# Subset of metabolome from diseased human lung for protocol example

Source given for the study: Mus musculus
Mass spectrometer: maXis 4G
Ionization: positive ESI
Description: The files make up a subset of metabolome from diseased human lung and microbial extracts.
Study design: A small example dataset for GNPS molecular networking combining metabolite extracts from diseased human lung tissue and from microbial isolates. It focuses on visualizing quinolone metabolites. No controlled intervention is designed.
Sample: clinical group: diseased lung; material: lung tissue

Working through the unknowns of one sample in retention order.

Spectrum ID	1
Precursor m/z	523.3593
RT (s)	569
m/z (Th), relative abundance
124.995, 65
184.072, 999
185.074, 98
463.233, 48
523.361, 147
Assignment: Ion formula C26H53NO7P+; adduct and structure open. The selected precursor is its M+1 isotope peak. Confidence 0.96.

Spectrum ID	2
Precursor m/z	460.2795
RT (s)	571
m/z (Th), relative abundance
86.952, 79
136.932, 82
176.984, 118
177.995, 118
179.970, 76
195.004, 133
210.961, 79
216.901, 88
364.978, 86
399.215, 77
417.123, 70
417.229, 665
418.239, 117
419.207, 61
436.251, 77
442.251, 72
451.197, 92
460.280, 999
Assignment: Ion formula C21H44NNaO6P+; adduct and structure open. Another ion of the same compound would help confirm this.

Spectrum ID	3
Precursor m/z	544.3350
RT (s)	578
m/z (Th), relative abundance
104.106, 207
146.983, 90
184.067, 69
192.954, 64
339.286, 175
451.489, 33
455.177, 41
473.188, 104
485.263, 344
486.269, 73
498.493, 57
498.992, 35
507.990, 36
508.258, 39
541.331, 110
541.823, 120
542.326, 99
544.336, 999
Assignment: Tentative composition C26H52NNaO7P+. Confidence 0.59.
Annotated peaks: 544.336 = C26H52NNaO7P+ (precursor) | 485.263 = C23H43NaO7P+ | 104.106 = C5H14NO+

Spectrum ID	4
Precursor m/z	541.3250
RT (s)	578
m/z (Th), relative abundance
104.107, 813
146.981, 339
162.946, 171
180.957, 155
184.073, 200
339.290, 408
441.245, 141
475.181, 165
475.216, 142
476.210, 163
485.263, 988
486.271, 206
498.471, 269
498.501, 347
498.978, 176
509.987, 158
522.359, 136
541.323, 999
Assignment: Losses from the precursor: C4H8 to 485.263. By mass alone: 104.107 C5H14NO+. No formula scored well. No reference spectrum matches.

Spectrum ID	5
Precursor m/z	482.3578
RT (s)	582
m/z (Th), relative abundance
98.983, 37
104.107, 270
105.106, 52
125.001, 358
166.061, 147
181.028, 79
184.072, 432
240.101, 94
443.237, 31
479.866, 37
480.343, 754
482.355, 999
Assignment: Probably LPC O-16:0, C24H52NO6P, as [M+H]+. Confidence 0.72.
Annotated peaks: 482.355 = C24H53NO6P+ (precursor) | 166.061 = C5H13NO3P+ | 125.001 = C2H6O4P+ | 104.107 = C5H14NO+ | 98.983 = H4O4P+

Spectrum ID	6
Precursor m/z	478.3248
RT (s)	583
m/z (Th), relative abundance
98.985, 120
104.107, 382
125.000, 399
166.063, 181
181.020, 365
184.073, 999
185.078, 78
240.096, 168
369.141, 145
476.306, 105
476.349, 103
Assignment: By mass alone: 104.107 C5H14NO+. Formula candidates: C24H49NO6P+, score 0.23. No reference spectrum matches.

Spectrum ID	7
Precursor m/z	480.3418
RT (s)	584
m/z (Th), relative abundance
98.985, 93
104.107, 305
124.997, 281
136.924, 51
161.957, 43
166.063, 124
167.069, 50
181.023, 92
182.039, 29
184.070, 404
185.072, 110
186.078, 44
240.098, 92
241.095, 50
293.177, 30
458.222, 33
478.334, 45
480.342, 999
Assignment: Ion formula C24H51NO6P+; adduct and structure open.

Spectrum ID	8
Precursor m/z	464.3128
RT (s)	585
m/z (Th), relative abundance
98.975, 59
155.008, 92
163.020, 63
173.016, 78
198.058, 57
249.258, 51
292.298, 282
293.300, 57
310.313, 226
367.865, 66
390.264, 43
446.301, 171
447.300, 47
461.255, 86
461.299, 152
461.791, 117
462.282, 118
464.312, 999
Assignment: Tentative composition C23H47NO6P+. Confidence 0.82.
Annotated peaks: 464.312 = C23H47NO6P+ (precursor) | 446.301 = C23H45NO5P+ | 310.313 = C20H40NO+ | 292.298 = C20H38N+ | 249.258 = C18H33+ | 155.008 = C3H8O5P+
